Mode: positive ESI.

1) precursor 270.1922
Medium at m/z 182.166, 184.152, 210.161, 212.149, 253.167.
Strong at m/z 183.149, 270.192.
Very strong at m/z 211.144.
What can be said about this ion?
[M+H]+ of C12H23N5O2; a weak lead is cyclo(L-Leu-Arg), CC(C)CC1NC(=O)C(CCCNC(=N)N)NC1=O or something close to it. Class: Carboxylic acids and derivatives. Estimated probability 0.51. tR 1.8 min.
Structure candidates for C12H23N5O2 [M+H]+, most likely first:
  cyclo(L-Leu-Arg), CC(C)CC1NC(=O)C(CCCNC(=N)N)NC1=O: 0.36
  CCC(C)C1NC(=O)C(CCCNC(=N)N)NC1=O (in silico): 0.08
  something else: 0.56

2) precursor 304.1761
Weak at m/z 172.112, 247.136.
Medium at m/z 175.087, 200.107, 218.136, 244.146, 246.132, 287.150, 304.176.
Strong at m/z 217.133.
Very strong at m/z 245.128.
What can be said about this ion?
[M+H]+ of C15H21N5O2; a weak lead is N=C(N)NCCCC1NC(=O)C(Cc2ccccc2)NC1=O or something close to it. Class: Carboxylic acids and derivatives. Estimated probability 0.68. tR 1.8 min.
Structure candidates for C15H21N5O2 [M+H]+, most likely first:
  N=C(N)NCCCC1NC(=O)C(Cc2ccccc2)NC1=O: 0.68
  something else: 0.32

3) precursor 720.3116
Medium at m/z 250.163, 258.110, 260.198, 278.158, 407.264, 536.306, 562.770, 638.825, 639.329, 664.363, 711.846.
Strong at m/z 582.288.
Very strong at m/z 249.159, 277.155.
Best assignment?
Candidate ion formulas, none certain: C39H50N3O6S2+ (71% of fragment height). tR 4.2 min.

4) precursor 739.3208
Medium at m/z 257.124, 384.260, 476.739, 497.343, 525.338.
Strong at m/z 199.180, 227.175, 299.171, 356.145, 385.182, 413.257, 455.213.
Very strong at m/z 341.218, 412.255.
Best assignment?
Candidate ion formulas, none certain: C30H51N4O17+ (92% of fragment height). tR 5.6 min.

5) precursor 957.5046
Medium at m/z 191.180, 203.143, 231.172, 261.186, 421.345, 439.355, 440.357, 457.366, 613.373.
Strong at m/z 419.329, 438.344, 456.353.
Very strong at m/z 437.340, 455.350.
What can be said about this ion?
Ion formula probably C48H77O19+. Estimated probability 0.89. tR 7.6 min.
Structure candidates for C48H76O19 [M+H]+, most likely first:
  CC1OC(OC2C(OC3C(OC4CCC5(C)C(CCC6(C)C5C(=O)C=C5C7CC(C)(C)CC(O)C7(C)CCC56C)C4(C)CO)OC(C(=O)O)C(O)C3O)OC(CO)C(O)C2O)C(O)C(O)C1O: 0.10
  CC1OC(OC2C(OC3C(OC4CCC5(C)C(CCC6(C)C5CC=C5C7CC(C)(C)CC(O)C7(C)C(=O)CC56CO)C4(C)C)OC(C(=O)O)C(O)C3O)OC(CO)C(O)C2O)C(O)C(O)C1O: 0.06
  something else: 0.84

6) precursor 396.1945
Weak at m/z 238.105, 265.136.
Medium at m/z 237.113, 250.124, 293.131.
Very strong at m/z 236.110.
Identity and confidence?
Ion formula probably C19H30N3O4S+. Estimated probability 0.78. tR 10.6 min.

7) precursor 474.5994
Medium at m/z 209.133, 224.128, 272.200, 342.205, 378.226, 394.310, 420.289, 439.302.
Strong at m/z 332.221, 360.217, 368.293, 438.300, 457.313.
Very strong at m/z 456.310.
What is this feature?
Not annotated. tR 10.8 min.

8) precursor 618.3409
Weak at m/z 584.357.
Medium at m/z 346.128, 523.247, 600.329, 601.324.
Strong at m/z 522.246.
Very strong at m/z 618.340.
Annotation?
Mass differences fit H2O to 600.329, H2S to 584.357. Candidate ion formulas, none certain: C32H53NNaO7S+ (87% of fragment height). tR 11.5 min.

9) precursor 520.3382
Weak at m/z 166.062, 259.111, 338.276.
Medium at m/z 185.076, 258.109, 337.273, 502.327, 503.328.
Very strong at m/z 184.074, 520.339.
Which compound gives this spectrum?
Mass differences fit H2O to 502.327. Likely formula C26H50NO7P ([M+H]+, ion C26H51NO7P+). Class: Glycerophospholipids. Estimated probability 0.95. tR 12.4 min.

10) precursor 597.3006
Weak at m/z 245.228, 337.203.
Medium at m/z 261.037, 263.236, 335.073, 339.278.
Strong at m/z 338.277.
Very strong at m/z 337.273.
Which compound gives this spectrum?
Tentatively the lipid LPI 18:2 (C27H49O12P, [M+H]+). Estimated probability 0.65. tR 12.6 min.

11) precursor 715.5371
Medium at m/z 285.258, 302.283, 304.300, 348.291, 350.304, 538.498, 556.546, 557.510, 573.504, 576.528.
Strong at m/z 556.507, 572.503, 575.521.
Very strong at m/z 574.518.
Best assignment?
Mass differences fit C2H8NO4P to 574.518. Probably PE-Cer 37:3;O3, C39H75N2O7P, as [M+H]+. Estimated probability 0.87. tR 15.0 min.

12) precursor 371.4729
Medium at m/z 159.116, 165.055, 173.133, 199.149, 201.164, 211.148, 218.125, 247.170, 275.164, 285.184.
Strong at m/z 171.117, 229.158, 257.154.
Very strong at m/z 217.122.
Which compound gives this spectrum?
By mass alone: 171.117 C13H15+, 159.116 C12H15+. tR 15.5 min.

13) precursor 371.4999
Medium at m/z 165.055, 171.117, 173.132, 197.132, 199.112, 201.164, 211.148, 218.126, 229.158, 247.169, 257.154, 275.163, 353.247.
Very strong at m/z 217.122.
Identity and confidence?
By mass alone: 171.117 C13H15+. tR 15.6 min.

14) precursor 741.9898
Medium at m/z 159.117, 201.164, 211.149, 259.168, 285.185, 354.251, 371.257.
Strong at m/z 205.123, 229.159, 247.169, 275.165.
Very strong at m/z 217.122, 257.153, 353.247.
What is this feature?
By mass alone: 159.117 C12H15+. tR 15.6 min.

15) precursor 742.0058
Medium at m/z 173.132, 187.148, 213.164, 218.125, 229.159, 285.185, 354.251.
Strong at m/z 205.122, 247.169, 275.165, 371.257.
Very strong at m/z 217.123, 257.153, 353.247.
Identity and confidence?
By mass alone: 173.132 C13H17+. tR 15.6 min.

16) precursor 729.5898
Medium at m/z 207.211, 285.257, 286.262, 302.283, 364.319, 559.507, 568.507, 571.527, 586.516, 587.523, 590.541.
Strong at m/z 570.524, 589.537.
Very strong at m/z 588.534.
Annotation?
Candidate ion formulas, none certain: C41H82N2O6P+ (97% of fragment height). tR 16.0 min.

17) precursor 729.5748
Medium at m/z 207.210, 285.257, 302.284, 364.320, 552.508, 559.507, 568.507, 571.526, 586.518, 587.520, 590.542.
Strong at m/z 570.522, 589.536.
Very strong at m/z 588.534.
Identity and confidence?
Candidate ion formulas, none certain: C44H77N2O6+ (95% of fragment height). tR 16.3 min.

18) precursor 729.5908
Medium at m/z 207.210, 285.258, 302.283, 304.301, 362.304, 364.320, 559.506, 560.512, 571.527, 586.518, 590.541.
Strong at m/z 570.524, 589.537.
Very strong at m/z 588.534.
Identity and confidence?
Candidate ion formulas, none certain: C41H82N2O6P+ (100% of fragment height). tR 16.5 min.

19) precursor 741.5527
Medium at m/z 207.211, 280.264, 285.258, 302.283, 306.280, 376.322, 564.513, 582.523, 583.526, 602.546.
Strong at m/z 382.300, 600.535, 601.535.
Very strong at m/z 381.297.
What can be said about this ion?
Mass differences fit C2H8NO4P to 600.535. Ion formula probably C41H78N2O7P+. tR 17.4 min.

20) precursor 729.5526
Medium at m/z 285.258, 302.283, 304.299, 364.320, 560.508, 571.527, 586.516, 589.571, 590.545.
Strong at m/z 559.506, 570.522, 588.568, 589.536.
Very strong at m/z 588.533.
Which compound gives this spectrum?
Mass differences fit C2H8NO4P to 588.533. Tentatively the lipid PE-Cer 38:3;O3 (C40H77N2O7P, [M+H]+). Estimated probability 0.83. tR 17.8 min.

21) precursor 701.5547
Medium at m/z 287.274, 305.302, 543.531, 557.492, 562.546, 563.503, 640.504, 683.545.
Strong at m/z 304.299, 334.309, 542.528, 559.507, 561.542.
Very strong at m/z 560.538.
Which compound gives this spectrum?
Mass differences fit C2H8NO4P to 560.538. Tentatively the lipid PE-Cer 37:2;O2 (C39H77N2O6P, [M+H]+). Estimated probability 0.54. tR 18.0 min.

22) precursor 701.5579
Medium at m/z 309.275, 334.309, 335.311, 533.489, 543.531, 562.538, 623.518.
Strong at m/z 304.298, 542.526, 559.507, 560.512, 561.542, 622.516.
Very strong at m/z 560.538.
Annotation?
Mass differences fit C2H8NO4P to 560.538. Tentatively the lipid PE-Cer 37:2;O2 (C39H77N2O6P, [M+H]+). Estimated probability 0.52. tR 18.5 min.

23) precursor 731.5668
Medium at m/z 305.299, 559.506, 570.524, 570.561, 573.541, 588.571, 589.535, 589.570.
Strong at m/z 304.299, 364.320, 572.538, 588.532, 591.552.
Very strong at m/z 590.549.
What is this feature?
Mass differences fit C2H8NO4P to 590.549. Tentatively the lipid PE-Cer 38:2;O3 (C40H79N2O7P, [M+H]+). Estimated probability 0.53. tR 18.6 min.

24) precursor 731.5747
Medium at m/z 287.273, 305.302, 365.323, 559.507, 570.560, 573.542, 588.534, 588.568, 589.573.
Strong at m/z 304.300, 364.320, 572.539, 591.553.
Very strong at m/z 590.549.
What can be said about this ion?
Tentatively the lipid PE-Cer 38:2;O3 (C40H79N2O7P, [M+H]+). Estimated probability 0.53. tR 18.8 min.

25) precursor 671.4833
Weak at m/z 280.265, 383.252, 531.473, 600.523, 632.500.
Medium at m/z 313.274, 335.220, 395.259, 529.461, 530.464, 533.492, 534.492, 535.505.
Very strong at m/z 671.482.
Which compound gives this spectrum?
Mass differences fit C2H8NO4P to 530.464. Tentatively the lipid LPE 32:4 (C37H68NO7P, [M+H]+). The selected precursor is its M+1 isotope peak. Estimated probability 0.51. tR 19.0 min.

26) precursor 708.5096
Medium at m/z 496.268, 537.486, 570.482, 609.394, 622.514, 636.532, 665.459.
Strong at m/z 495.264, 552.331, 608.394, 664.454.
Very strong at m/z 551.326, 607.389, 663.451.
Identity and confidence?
Mass differences fit C2H7N to 663.451. Candidate ion formulas, none certain: C37H76NO7P2+ (95% of fragment height). tR 19.4 min.

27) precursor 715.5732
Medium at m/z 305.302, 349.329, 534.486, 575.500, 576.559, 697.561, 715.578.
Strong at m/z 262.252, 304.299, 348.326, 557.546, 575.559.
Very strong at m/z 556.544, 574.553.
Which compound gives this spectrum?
Mass differences fit H2O to 697.561, C2H8NO4P to 574.553. Tentatively the lipid PE-Cer 38:2;O2 (C40H79N2O6P, [M+H]+). Estimated probability 0.51. tR 19.4 min.

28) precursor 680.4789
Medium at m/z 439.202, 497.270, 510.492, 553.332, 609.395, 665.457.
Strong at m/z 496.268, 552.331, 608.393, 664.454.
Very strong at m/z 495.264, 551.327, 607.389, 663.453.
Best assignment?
Mass differences fit NH3 to 663.453. Likely Tris(2,4-di-tert-butylphenyl)phosphate, CC(C)(C)c1ccc(OP(=O)(Oc2ccc(C(C)(C)C)cc2C(C)(C)C)Oc2ccc(C(C)(C)C)cc2C(C)(C)C)c(C(C)(C)C)c1 (C42H63O4P, [M+NH4]+). Class: Organic phosphoric acids and derivatives. Estimated probability 0.74. tR 19.5 min.
Structure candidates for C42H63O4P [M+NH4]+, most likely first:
  Tris(2,4-di-tert-butylphenyl)phosphate, CC(C)(C)c1ccc(OP(=O)(Oc2ccc(C(C)(C)C)cc2C(C)(C)C)Oc2ccc(C(C)(C)C)cc2C(C)(C)C)c(C(C)(C)C)c1: 0.74
  something else: 0.26

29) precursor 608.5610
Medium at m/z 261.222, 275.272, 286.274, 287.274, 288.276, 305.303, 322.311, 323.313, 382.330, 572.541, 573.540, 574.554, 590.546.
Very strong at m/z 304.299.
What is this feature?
Probably Cer 38:2;O3, C38H73NO4, as [M+H]+. Estimated probability 0.88. tR 19.9 min.

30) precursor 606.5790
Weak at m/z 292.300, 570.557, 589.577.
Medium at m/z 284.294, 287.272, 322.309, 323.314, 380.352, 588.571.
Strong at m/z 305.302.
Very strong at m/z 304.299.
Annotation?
Probably Cer 39:2;O2, C39H75NO3, as [M+H]+. Estimated probability 0.81. tR 20.1 min.

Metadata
Organism or sample type: Sorangium cellulosum
Mass spectrometer: maXis 4G
Preparation in this study: Culture extracts (pools of three biological replicates) and medium blank extracts; LC-MS on maXis 4G qTOF, auto-MS2 versus SPL-MS2 acquisition.
Sample metadata: extract: culture extract; method: auto-MS2; medium: M medium; strain: So ceGT47
Study: Sorangium cellulosum So ce38 and So ceGT47, various media, auto-MS2 and SPL-MS2
Repository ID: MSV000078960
